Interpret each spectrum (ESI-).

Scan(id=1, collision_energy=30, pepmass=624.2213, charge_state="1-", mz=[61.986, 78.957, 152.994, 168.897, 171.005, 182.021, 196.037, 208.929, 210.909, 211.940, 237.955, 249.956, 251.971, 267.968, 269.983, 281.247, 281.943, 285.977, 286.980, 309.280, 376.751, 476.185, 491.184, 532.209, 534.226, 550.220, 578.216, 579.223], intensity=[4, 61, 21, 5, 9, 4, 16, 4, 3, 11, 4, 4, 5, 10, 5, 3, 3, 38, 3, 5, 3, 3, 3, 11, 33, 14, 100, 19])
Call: Mass differences fit CH2O2 to 578.216, C2H2O3 to 550.220. No formula scored well. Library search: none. Retention 815 s.

Scan(id=2, collision_energy=30, pepmass=546.2791, charge_state="1-", mz=[78.957, 140.010, 152.994, 196.036, 214.047, 281.247, 282.251, 478.292, 479.296], intensity=[4, 3, 3, 12, 2, 100, 14, 46, 9], assignment=["", "", "", "", "", "C18H33O2-", "", "C23H45NO7P- loss of CHNaO2", ""])
Call: A weak lead: LPE 18:1, C23H46NO7P, [M-H+HCOONa]-. Another ion of the same compound would help confirm this. Retention 809 s.

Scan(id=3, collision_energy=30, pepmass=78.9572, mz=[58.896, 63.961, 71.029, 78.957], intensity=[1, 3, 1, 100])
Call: Likely inorganic or metal-containing ion. Retention 863 s.

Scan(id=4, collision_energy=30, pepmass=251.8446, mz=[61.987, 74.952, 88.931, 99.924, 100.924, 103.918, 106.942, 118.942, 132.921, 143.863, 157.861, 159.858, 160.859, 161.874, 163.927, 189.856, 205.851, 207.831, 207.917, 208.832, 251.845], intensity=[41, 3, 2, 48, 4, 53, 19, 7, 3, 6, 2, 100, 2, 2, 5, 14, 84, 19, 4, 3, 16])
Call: Likely inorganic or metal-containing ion. Retention 826 s.

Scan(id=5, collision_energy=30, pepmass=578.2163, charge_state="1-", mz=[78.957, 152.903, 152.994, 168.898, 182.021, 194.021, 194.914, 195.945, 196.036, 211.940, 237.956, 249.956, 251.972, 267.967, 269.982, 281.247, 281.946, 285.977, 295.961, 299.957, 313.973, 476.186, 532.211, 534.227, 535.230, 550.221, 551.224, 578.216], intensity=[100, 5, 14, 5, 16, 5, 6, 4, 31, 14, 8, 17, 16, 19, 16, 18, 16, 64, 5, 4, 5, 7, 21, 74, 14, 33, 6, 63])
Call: Mass differences fit CO to 550.221, CO2 to 534.227, CH2O2 to 532.211. No formula scored well. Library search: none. Retention 811 s.

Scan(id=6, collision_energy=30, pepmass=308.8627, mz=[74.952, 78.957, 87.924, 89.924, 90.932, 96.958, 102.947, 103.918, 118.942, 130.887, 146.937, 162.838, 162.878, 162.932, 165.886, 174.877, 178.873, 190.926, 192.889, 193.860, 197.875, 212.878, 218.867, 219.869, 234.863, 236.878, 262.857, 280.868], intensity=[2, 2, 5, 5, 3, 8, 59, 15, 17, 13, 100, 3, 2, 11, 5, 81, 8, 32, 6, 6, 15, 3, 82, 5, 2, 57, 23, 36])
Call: Likely inorganic or metal-containing ion. Retention 818 s.

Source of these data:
Organism or sample type: Homo sapiens
Sample: genotype: wild type (negative control shRNA); time: 72 h pyruvate deprivation; method: negative mode, HSS T3 reversed phase; treatment: nicotinamide 10 mM for 6 h, then pyruvate deprivation; material: colorectal cancer cells; strain: RKO
Study: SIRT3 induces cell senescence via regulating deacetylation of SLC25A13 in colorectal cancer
